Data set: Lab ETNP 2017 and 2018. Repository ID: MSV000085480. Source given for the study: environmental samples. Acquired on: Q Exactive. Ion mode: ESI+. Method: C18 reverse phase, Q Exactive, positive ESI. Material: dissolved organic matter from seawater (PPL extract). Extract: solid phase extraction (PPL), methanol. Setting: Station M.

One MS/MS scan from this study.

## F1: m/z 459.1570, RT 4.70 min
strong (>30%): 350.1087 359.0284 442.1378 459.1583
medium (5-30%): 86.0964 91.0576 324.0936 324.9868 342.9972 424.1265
Fragments with one fitting formula: 86.0964 C5H12N+. No formula scored well. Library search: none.
